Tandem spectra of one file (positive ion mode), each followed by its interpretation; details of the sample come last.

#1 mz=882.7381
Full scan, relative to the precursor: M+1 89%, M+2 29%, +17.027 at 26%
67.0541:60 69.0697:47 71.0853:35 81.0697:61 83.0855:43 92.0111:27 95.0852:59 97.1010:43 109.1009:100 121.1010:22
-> Fragments with one fitting formula: 121.1010 C9H13+, 109.1009 C8H13+, 97.1010 C7H13+, 95.0852 C7H11+, 83.0855 C6H11+, 81.0697 C6H9+, 71.0853 C5H11+, 69.0697 C5H9+, 67.0541 C5H7+. It comes off at 23.6 min. CE 30.

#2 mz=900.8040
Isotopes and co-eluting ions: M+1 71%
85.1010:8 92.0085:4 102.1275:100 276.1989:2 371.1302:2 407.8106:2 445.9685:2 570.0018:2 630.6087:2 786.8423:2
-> Fragments with one fitting formula: 102.1275 C6H16N+, 85.1010 C6H13+. It comes off at 23.6 min. CE 30.

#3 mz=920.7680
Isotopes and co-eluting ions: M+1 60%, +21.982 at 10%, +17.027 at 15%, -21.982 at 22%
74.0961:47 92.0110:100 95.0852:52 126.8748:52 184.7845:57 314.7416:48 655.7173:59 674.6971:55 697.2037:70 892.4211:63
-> Best ion formula, uncertain: C59H102NO6+. It comes off at 23.7 min. CE 30.

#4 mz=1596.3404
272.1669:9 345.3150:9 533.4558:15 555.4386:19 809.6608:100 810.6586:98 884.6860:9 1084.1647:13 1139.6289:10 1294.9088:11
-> Best ion formula, uncertain: C100H180NaO12+. This ion alone may not settle the call. Some main peaks are unassigned, so the spectrum may be mixed. It comes off at 23.8 min. CE 30.

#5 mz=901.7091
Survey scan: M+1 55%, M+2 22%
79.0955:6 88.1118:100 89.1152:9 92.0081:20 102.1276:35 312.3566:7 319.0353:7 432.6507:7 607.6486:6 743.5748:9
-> Fragments with one fitting formula: 102.1276 C6H16N+, 88.1118 C5H14N+. It comes off at 23.9 min. CE 30.

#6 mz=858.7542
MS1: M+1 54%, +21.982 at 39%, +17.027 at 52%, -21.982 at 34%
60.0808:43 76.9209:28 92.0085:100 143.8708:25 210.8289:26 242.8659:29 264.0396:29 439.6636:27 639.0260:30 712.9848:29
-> Best ion formula, uncertain: C54H100NO6+. Some main peaks are unassigned, so the spectrum may be mixed. It comes off at 24.0 min. CE 30.

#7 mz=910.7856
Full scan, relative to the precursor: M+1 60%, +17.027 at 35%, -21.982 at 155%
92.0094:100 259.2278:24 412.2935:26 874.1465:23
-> Best ion formula, uncertain: C58H104NO6+. (p = 0.81). It comes off at 24.0 min. CE 30.
Annotated peaks: 259.2278: C18H29N+•

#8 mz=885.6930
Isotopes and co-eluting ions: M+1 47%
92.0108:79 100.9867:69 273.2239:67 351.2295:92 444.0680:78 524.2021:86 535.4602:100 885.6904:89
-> Ion formula C56H94NaO6+; adduct and structure open. This ion alone may not settle the call. It comes off at 24.1 min. CE 30.

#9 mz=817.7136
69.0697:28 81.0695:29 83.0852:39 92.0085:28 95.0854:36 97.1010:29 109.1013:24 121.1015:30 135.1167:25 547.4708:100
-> Best ion formula, uncertain: C51H94NO6+. It comes off at 24.1 min. CE 30.

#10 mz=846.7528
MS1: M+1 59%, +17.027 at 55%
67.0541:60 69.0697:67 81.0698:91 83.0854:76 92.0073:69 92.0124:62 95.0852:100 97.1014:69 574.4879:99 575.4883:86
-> Best ion formula, uncertain: C53H100NO6+. (p = 0.87). It comes off at 24.1 min. CE 30.
Annotated peaks: 67.0541: C5H7+ | 69.0697: C5H9+ | 81.0698: C6H9+ | 83.0854: C6H11+ | 95.0852: C7H11+ | 97.1014: C7H13+ | 575.4883: C36H65NO4+•

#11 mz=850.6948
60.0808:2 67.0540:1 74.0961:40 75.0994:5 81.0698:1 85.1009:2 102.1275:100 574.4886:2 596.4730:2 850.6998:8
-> Best ion formula, uncertain: C53H94NaO6+. What was isolated is the M+1 isotope of that ion. The spectrum may be mixed. It comes off at 24.2 min. CE 30.

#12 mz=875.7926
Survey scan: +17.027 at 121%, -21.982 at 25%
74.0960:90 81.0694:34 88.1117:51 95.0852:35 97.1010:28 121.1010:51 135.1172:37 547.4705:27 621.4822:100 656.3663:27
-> Fragments with one fitting formula: 121.1010 C9H13+, 97.1010 C7H13+, 95.0852 C7H11+, 88.1117 C5H14N+, 81.0694 C6H9+, 74.0960 C4H12N+. It comes off at 24.5 min. CE 30.

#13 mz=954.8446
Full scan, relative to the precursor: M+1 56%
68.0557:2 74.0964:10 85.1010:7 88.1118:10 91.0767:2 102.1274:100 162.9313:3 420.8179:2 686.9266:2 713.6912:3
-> Best ion formula, uncertain: C61H112NO6+. (p = 0.77). It comes off at 24.6 min. CE 30.
Annotated peaks: 85.1010: C6H13+

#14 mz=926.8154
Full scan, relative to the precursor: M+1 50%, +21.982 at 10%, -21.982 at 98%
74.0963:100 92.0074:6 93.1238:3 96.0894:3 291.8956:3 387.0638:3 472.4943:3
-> Best ion formula, uncertain: C59H108NO6+. (p = 0.82). It comes off at 24.7 min. CE 30.

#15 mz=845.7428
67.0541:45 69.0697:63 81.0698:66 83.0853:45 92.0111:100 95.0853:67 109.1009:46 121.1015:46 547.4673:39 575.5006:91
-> Best ion formula, uncertain: C53H98NO6+. It comes off at 24.8 min. CE 30.

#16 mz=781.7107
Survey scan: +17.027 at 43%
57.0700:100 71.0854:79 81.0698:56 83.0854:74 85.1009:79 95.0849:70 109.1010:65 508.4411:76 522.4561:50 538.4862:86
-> Best ion formula, uncertain: C48H94NO6+. It comes off at 24.8 min. CE 30.

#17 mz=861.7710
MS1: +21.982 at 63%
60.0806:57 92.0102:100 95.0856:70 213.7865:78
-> Best ion formula, uncertain: C54H102NO6+. What was isolated is the M+1 isotope of that ion. (p = 0.76). It comes off at 24.8 min. CE 30.

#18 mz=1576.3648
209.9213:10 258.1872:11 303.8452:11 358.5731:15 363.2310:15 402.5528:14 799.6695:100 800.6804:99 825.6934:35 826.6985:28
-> Best ion formula, uncertain: C98H184NaO12+. This ion alone may not settle the call. Some main peaks are unassigned, so the spectrum may be mixed. It comes off at 24.9 min. CE 30.

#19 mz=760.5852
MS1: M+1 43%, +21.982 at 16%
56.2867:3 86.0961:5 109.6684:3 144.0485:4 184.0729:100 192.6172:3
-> Ion C42H83NO8P+, likely [M+H]+ of C42H82NO8P; structure open. Likely class: Glycerophospholipids. (p = 0.82). It comes off at 25.0 min. CE 30.
Annotated peaks: 86.0961: C5H12N+ | 184.0729: C5H15NO4P+

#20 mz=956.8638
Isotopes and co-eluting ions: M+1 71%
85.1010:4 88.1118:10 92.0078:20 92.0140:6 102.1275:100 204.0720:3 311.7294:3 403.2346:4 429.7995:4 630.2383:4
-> Best ion formula, uncertain: C61H114NO6+. (p = 0.88). It comes off at 25.0 min. CE 30.
Annotated peaks: 85.1010: C6H13+

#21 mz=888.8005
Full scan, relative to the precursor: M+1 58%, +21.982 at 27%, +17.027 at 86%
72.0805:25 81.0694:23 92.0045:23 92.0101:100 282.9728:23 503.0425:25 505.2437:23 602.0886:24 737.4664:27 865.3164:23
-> Ion formula C56H106NO6+; adduct and structure open. It comes off at 25.1 min. CE 30.

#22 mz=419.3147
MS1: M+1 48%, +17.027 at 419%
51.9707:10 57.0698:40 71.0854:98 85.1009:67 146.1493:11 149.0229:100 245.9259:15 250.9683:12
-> Ion C26H43O4+, likely [M+H]+ of C26H42O4; structure open. Likely class: Benzene and substituted derivatives. (p = 0.97). It comes off at 25.1 min. CE 30.
Possible structures for C26H42O4 [M+H]+ (probability): Diisononyl phthalate, CC(C)CCCCCCOC(=O)c1ccccc1C(=O)OCCCCCCC(C)C, p=0.30 | Bis(3,5,5-trimethylhexyl) phthalate, CC(CCOC(=O)c1ccccc1C(=O)OCCC(C)CC(C)(C)C)CC(C)(C)C, p=0.05 | bis(2,4-dimethylheptyl) benzene-1,2-dicarboxylate, CCCC(C)CC(C)COC(=O)c1ccccc1C(=O)OCC(C)CC(C)CCC, p=0.03 | something else, p=0.62
Annotated peaks: 57.0698: C4H9+ | 71.0854: C5H11+ | 85.1009: C6H13+ | 149.0229: C8H5O3+

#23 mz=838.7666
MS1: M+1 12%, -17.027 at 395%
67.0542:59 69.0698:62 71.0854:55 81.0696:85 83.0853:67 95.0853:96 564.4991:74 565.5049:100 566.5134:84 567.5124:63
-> Fragments with one fitting formula: 95.0853 C7H11+, 83.0853 C6H11+, 81.0696 C6H9+, 71.0854 C5H11+, 69.0698 C5H9+, 67.0542 C5H7+. It comes off at 25.1 min. CE 30.

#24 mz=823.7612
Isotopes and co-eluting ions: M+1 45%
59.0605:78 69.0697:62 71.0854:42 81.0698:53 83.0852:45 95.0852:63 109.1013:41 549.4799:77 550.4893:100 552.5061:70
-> Fragments with one fitting formula: 109.1013 C8H13+, 95.0852 C7H11+, 83.0852 C6H11+, 81.0698 C6H9+, 71.0854 C5H11+, 69.0697 C5H9+, 59.0605 C2H7N2+. It comes off at 25.2 min. CE 30.

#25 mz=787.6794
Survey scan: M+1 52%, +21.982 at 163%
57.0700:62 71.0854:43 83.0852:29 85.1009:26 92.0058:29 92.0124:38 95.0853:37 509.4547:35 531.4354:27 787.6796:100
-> Best ion formula, uncertain: C48H92NaO6+. It comes off at 25.2 min. CE 30.
Annotated peaks: 57.0700: C4H9+ | 71.0854: C5H11+ | 83.0852: C6H11+ | 85.1009: C6H13+ | 95.0853: C7H11+ | 509.4547: C32H61O4+ | 531.4354: C32H60NaO4+ | 787.6796: C48H92NaO6+ precursor

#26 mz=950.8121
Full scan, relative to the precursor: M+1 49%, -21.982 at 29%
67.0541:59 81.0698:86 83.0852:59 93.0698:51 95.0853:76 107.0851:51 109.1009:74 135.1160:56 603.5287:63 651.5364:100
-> Ion formula C61H108NO6+; adduct and structure open. Likely class: Glycerolipids. (p = 1.00). It comes off at 25.3 min. CE 30.
Annotated peaks: 67.0541: C5H7+ | 81.0698: C6H9+ | 83.0852: C6H11+ | 93.0698: C7H9+ | 95.0853: C7H11+ | 107.0851: C8H11+ | 109.1009: C8H13+ | 135.1160: C10H15+

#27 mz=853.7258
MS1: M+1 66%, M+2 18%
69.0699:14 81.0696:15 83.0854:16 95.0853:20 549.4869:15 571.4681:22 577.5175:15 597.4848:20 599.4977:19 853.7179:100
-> Fragments with one fitting formula: 95.0853 C7H11+, 83.0854 C6H11+, 81.0696 C6H9+, 69.0699 C5H9+. It comes off at 25.4 min. CE 30.

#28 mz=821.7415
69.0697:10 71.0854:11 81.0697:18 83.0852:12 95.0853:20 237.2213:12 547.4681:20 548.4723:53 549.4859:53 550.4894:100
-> Ion formula C51H98NO6+; adduct and structure open. What was isolated is the M+1 isotope of that ion. It comes off at 25.5 min. CE 30.

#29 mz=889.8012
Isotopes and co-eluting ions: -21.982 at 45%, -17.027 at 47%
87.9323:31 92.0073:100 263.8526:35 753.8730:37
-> Best ion formula, uncertain: C56H106NO6+. What was isolated is the M+1 isotope of that ion. It comes off at 25.5 min. CE 30.

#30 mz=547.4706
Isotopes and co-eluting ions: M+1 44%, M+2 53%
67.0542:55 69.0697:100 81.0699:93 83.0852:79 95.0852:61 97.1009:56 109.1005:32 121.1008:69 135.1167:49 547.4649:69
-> Ranked ion formulas (unconfirmed): C35H63O4+ (score 0.82, explains 97%). If C35H63O4+: assigned ions: 135.1167 C10H15+, 121.1008 C9H13+, 109.1005 C8H13+, 97.1009 C7H13+, 95.0852 C7H11+, 83.0852 C6H11+, 81.0699 C6H9+, 69.0697 C5H9+, 67.0542 C5H7+. It comes off at 25.5 min. CE 30.

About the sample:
Species: Mus musculus
Mass spectrometer: Thermo Q Exactive Orbitrap
Strain: 3T3-L1
Dose: 100 uM
Genotype: wild type
Treatment: even-chain fatty acid mix (FA 16:0, FA 16:1(9Z))
Time: 96 h
Material: differentiated adipocytes (cultured cells)
Project: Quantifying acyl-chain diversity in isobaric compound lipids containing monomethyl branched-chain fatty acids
